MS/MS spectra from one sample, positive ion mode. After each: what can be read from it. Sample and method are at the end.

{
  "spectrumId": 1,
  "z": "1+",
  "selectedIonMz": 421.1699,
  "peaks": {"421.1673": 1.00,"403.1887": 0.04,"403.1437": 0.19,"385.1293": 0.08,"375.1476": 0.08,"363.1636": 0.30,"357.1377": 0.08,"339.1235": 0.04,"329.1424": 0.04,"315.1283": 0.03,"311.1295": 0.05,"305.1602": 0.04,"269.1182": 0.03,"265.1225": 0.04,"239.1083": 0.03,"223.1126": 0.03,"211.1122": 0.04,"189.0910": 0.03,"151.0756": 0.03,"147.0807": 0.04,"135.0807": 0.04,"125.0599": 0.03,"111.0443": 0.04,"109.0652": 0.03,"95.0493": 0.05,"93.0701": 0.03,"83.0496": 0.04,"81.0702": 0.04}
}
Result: By mass alone: 151.0756 C9H11O2+, 135.0807 C9H11O+, 125.0599 C7H9O2+, 111.0443 C6H7O2+, 109.0652 C7H9O+, 95.0493 C6H7O+, 93.0701 C7H9+, 83.0496 C5H7O+, 81.0702 C6H9+. It comes off at 3.8 min.

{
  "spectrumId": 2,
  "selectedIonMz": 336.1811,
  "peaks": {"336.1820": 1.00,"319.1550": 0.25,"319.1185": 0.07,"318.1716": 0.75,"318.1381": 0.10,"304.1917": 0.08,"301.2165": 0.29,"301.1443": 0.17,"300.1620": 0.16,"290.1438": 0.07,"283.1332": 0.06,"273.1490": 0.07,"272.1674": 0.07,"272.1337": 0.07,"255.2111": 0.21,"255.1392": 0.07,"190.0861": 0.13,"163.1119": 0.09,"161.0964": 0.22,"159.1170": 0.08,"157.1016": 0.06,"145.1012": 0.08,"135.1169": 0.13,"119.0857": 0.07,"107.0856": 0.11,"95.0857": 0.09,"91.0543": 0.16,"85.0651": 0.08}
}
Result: The ion is C18H26NO5+. It comes off at 6.0 min.

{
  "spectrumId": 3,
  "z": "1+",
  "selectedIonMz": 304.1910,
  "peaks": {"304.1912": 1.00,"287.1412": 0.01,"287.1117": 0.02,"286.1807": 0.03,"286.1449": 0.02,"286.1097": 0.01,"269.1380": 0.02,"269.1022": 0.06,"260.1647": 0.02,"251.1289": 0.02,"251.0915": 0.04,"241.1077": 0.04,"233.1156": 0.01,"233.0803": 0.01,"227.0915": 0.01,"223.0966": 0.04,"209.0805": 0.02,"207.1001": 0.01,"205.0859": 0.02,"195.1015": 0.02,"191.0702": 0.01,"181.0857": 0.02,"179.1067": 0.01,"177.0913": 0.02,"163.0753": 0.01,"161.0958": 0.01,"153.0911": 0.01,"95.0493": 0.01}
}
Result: Probably not a sample metabolite as such: calcium adduct ion, CaC12H30N3O3+. Estimated probability 0.52. It comes off at 3.9 min.

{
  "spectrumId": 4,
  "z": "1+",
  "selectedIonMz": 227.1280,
  "peaks": {"227.1278": [1.00, "C12H19O4+ (precursor)"],"209.1170": [0.20, "C12H17O3+ loss of H2O"],"191.1067": [0.14, "C12H15O2+ loss of 2 H2O"],"189.1123": [0.25, "C9H17O4+ loss of C3H2"],"181.1220": [0.11, "C11H17O2+ loss of CH2O2"],"181.0859": [0.11, "C10H13O3+ loss of C2H6O"],"167.1071": [0.11, "C10H15O2+ loss of C2H4O2"],"167.0704": [0.14, "C9H11O3+ loss of C3H8O"],"163.1118": [0.16, "C11H15O+ loss of CH2O2 + H2O"],"153.0912": [0.11, "C9H13O2+ loss of C3H6O2"],"149.0963": [0.16, "C10H13O+ loss of C2H6O3"],"149.0601": [0.07, "C9H9O2+ loss of C3H10O2"],"135.0806": [0.14, "C9H11O+ loss of C3H8O3"],"125.0962": [0.43, "C8H13O+"],"123.0805": [0.13, "C8H11O+"],"121.1012": [0.15, "C9H13+"],"121.0649": [0.08, "C8H9O+"],"109.1013": [0.12, "C8H13+"],"109.0649": [0.10, "C7H9O+"],"107.0856": [0.26, "C8H11+"],"99.0441": [0.07, "C5H7O2+"],"97.1013": [0.30, "C7H13+"],"95.0856": [0.09, "C7H11+"],"95.0492": [0.08, "C6H7O+"],"93.0700": [0.14, "C7H9+"],"83.0858": [0.08, "C6H11+"],"81.0701": [0.09, "C6H9+"],"79.0544": [0.10, "C6H7+"]}
}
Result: The ion is C12H19O4+. A better scan would help confirm this. Estimated probability 0.98. It comes off at 5.0 min.

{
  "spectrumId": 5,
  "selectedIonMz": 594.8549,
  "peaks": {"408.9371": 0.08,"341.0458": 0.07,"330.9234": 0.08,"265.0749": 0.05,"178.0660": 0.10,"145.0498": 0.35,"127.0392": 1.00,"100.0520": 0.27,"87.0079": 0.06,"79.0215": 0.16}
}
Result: By mass alone: 145.0498 C6H9O4+, 127.0392 C6H7O3+, 87.0079 C3H3O3+. It comes off at 6.7 min.

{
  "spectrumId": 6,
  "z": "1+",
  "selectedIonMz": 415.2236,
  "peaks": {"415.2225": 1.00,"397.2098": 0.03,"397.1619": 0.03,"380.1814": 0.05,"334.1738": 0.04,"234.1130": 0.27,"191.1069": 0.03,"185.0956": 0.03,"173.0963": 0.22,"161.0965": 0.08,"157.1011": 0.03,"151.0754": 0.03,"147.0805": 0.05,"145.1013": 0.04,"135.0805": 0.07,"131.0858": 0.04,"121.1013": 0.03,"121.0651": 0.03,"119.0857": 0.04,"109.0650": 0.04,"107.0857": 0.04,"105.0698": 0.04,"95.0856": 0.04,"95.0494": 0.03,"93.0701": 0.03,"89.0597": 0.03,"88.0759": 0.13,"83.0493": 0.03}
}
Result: Formula candidates: C23H31N2O5+, score 0.67. Top candidate: [M+H]+ of C23H30N2O5. If C23H31N2O5+: peaks explained: 234.1130 C13H16NO3+, 191.1069 C12H15O2+, 185.0956 C13H13O+, 173.0963 C12H13O+, 161.0965 C11H13O+, 157.1011 C12H13+, 151.0754 C9H11O2+, 147.0805 C10H11O+, 145.1013 C11H13+, 135.0805 C9H11O+, 131.0858 C10H11+, 121.1013 C9H13+, 121.0651 C8H9O+, 119.0857 C9H11+, 109.0650 C7H9O+, 107.0857 C8H11+, 105.0698 C8H9+, 95.0856 C7H11+, 95.0494 C6H7O+, 93.0701 C7H9+, 88.0759 C4H10NO+, 83.0493 C5H7O+. It comes off at 6.4 min.

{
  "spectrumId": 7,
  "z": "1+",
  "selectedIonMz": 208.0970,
  "peaks": {"208.0970": [1.00, "C11H14NO3+ (precursor)"],"190.1205": 0.02,"190.0860": [0.12, "C11H12NO2+ loss of H2O"],"190.0490": 0.01,"180.1374": 0.01,"180.1003": 0.01,"180.0659": [0.01, "C9H10NO3+ loss of C2H4"],"176.0711": [0.01, "C10H10NO2+ loss of CH4O"],"167.1189": 0.01,"162.1257": 0.01,"162.0909": [0.06, "C10H12NO+ loss of CH2O2"],"162.0547": [0.01, "C9H8NO2+ loss of C2H6O"],"149.0961": [0.01, "C10H13O+ loss of CHNO2"],"148.0751": [0.03, "C9H10NO+ loss of C2H4O2"],"146.0963": [0.01, "C10H12N+ loss of CH2O3"],"143.9968": 0.04,"125.9863": 0.01,"122.0601": [0.01, "C7H8NO+ loss of C4H6O2"],"121.1011": [0.01, "C9H13+ loss of C2HNO3"],"120.9809": 0.01,"118.0581": 0.07,"117.0547": [0.06, "C5H9O3+ loss of C6H5N"],"112.0757": [0.01, "C6H10NO+ loss of C5H4O2"],"105.0337": [0.02, "C7H5O+"],"102.9703": 0.02,"96.0888": 0.01,"95.0857": [0.01, "C7H11+"],"84.9599": 0.08}
}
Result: The ion is C11H14NO3+. A better scan would help confirm this. Estimated probability 0.97. It comes off at 4.2 min.
Candidates, with the chance of each: 0.05 5-[2-formyl-5-(hydroxymethyl)pyrrol-1-yl]pentanoic acid, O=Cc1ccc(CO)n1CCCCC(=O)O as [M+H-H2O]+ (in silico); 0.05 CC(C)C1C(=O)OCc2ccc(C=O)n21 as [M+H]+; 0.03 CC(CC(=O)O)Cn1c(C=O)ccc1CO as [M+H-H2O]+ (in silico); 0.87 other

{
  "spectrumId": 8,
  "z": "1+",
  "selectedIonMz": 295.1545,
  "peaks": {"295.1530": [1.00, "C16H23O5+ (precursor)"],"277.1426": 0.96,"259.1319": 0.57,"249.1494": [0.59, "C15H21O3+ loss of CH2O2"],"235.1327": [0.40, "C14H19O3+ loss of C2H4O2"],"231.1385": [0.77, "C15H19O2+ loss of CH2O2 + H2O"],"231.1026": [0.24, "C14H15O3+ loss of C2H8O2"],"217.1228": [0.48, "C14H17O2+ loss of C2H6O3"],"213.1279": [0.24, "C15H17O+ loss of CH6O4"],"203.1434": [0.30, "C14H19O+ loss of C2H4O4"],"203.1071": [0.30, "C13H15O2+ loss of C3H8O3"],"189.1275": [0.40, "C13H17O+"],"189.0913": [0.31, "C12H13O2+"],"175.1120": [0.29, "C12H15O+"],"171.1172": [0.34, "C13H15+"],"161.0965": [0.29, "C11H13O+"],"159.1172": [0.26, "C12H15+"],"149.0966": [0.26, "C10H13O+"],"147.1170": [0.29, "C11H15+"],"147.0805": [0.25, "C10H11O+"],"145.1012": [0.30, "C11H13+"],"135.0805": [0.26, "C9H11O+"],"133.1015": [0.32, "C10H13+"],"127.0392": [0.62, "C6H7O3+"],"121.1014": [0.29, "C9H13+"],"119.0858": [0.37, "C9H11+"],"109.0649": [0.34, "C7H9O+"],"107.0857": [0.36, "C8H11+"]}
}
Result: Likely formula C16H22O5 ([M+H]+, ion C16H23O5+). Estimated probability 0.88. It comes off at 6.3 min.

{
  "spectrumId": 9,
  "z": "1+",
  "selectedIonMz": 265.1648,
  "peaks": {"247.1335": 0.53,"247.1080": 0.21,"229.1222": 0.23,"219.1379": 0.44,"205.1227": 0.31,"201.1277": 0.27,"191.1068": 0.17,"187.1120": 0.22,"177.0913": [0.16, "C11H13O2+ loss of CH12O4"],"173.1329": 0.19,"173.0965": 0.17,"165.0913": [0.17, "C10H13O2+"],"163.0967": [0.32, "C7H15O4+"],"163.0758": [0.18, "C10H11O2+"],"161.0964": [0.17, "C11H13O+"],"159.1170": 0.25,"159.0809": 0.16,"147.1018": [0.34, "C7H15O3+"],"145.1224": [0.25, "C8H17O2+"],"145.1015": [0.21, "C11H13+"],"131.0857": [0.18, "C10H11+"],"119.0858": [0.20, "C9H11+"],"107.0857": [0.16, "C8H11+"],"105.0700": [0.16, "C8H9+"],"103.0755": [0.38, "C5H11O2+"],"103.0391": [1.00, "C4H7O3+"],"89.0598": [0.68, "C4H9O2+"],"87.0443": [0.34, "C4H7O2+"]}
}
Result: Likely formula C12H24O6 ([M+H]+, ion C12H25O6+). Estimated probability 0.85. It comes off at 5.9 min.

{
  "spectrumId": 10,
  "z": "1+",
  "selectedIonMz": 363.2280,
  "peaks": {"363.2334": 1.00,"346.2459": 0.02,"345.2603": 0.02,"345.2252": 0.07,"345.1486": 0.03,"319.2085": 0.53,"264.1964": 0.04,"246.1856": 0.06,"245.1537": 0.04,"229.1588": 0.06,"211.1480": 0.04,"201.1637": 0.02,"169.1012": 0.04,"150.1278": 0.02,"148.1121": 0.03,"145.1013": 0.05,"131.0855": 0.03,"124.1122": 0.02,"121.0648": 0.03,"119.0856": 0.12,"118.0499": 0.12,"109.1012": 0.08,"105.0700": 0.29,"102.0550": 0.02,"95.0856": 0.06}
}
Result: By mass alone: 169.1012 C13H13+, 148.1121 C10H14N+, 145.1013 C11H13+, 121.0648 C8H9O+, 119.0856 C9H11+, 118.0499 C4H8NO3+, 109.1012 C8H13+, 105.0700 C8H9+, 95.0856 C7H11+. It comes off at 4.2 min.

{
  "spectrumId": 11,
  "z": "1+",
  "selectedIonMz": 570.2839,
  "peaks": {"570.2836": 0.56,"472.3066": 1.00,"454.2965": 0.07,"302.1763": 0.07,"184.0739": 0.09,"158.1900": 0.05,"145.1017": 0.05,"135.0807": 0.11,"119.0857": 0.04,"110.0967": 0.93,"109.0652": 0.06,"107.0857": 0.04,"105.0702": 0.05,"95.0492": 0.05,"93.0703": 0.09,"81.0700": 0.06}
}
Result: Neutral losses: H3PO4 to 472.3066. By mass alone: 158.1900 C10H24N+, 135.0807 C9H11O+, 110.0967 C7H12N+, 109.0652 C7H9O+, 105.0702 C8H9+, 93.0703 C7H9+, 81.0700 C6H9+. Formula candidates: C28H45NO9P+, score 0.33. It comes off at 6.0 min.

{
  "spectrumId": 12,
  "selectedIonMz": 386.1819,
  "peaks": {"161.0809": [0.11, "C7H13O4+"],"147.0652": [0.04, "C6H11O4+"],"117.0546": [1.00, "C5H9O3+"],"103.0753": [0.07, "C5H11O2+"],"103.0390": [0.38, "C4H7O3+"]}
}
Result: Likely formula C18H24O8 ([M+NH4]+, ion C18H28NO8+). A better scan would help confirm this. Estimated probability 0.79. It comes off at 4.2 min.

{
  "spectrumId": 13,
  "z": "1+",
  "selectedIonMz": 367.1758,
  "peaks": {"350.1688": 0.54,"349.2030": 0.49,"349.1664": 0.93,"332.1586": 0.45,"331.1924": 0.75,"331.1553": [0.79, "C19H23O5+ loss of 2 H2O"],"321.1719": 0.59,"303.1608": 1.00,"289.1451": 0.51,"285.1862": 0.44,"285.1501": 0.69,"257.1540": [0.55, "C17H21O2+"],"243.1385": [0.51, "C16H19O2+"],"229.1230": [0.43, "C15H17O2+"],"173.0964": [0.52, "C12H13O+"],"159.1171": [0.52, "C12H15+"],"145.1015": [0.41, "C11H13+"],"135.0807": [0.78, "C9H11O+"],"133.1015": [0.59, "C10H13+"],"123.0809": [0.42, "C8H11O+"],"121.1014": [0.48, "C9H13+"],"119.0857": [0.54, "C9H11+"],"109.1012": [0.41, "C8H13+"],"109.0649": [0.49, "C7H9O+"],"107.0857": [0.51, "C8H11+"],"96.0683": 0.57,"83.0605": 0.42,"81.0702": [0.46, "C6H9+"]}
}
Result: Likely formula C19H26O7 ([M+H]+, ion C19H27O7+). Estimated probability 0.94. It comes off at 6.8 min.

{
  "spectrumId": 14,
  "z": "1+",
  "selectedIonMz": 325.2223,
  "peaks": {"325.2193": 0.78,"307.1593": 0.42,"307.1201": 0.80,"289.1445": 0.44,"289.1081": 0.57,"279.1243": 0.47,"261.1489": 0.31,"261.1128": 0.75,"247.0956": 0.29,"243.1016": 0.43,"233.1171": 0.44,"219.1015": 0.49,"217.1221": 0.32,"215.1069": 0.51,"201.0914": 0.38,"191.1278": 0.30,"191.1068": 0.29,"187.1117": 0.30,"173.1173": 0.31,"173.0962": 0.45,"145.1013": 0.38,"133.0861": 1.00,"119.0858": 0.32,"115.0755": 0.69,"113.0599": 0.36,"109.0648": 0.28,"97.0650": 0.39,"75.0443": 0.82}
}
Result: By mass alone: 133.0861 C6H13O3+, 119.0858 C9H11+, 115.0755 C6H11O2+, 113.0599 C6H9O2+, 109.0648 C7H9O+, 97.0650 C6H9O+, 75.0443 C3H7O2+. It comes off at 4.4 min.

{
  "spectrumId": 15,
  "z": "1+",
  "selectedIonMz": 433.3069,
  "peaks": {"433.3078": [1.00, "C25H41N2O4+ (precursor)"],"415.2961": [0.15, "C25H39N2O3+ loss of H2O"],"415.2242": 0.03,"415.1684": 0.05,"397.2835": 0.04,"397.1594": 0.03,"387.1793": 0.03,"369.1716": 0.04,"225.1301": 0.03,"176.1064": [0.03, "C11H14NO+"],"173.0963": [0.03, "C12H13O+"],"164.1072": [0.25, "C10H14NO+"],"163.0753": [0.03, "C10H11O2+"],"159.1169": [0.03, "C12H15+"],"151.0759": [0.03, "C9H11O2+"],"143.0858": [0.03, "C11H11+"],"135.0806": [0.03, "C9H11O+"],"133.1014": [0.03, "C10H13+"],"123.0808": [0.03, "C8H11O+"],"121.1011": [0.03, "C9H13+"],"119.0856": [0.04, "C9H11+"],"109.0652": [0.04, "C7H9O+"],"107.0858": [0.04, "C8H11+"],"105.0700": [0.04, "C8H9+"],"98.0604": [0.06, "C5H8NO+"],"95.0857": [0.03, "C7H11+"],"95.0492": [0.03, "C6H7O+"],"93.0700": [0.04, "C7H9+"]}
}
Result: Likely formula C25H40N2O4 ([M+H]+, ion C25H41N2O4+). Estimated probability 0.74. It comes off at 6.2 min.

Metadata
Source given for the study: environmental samples
Instrument: Q Exactive
Sample: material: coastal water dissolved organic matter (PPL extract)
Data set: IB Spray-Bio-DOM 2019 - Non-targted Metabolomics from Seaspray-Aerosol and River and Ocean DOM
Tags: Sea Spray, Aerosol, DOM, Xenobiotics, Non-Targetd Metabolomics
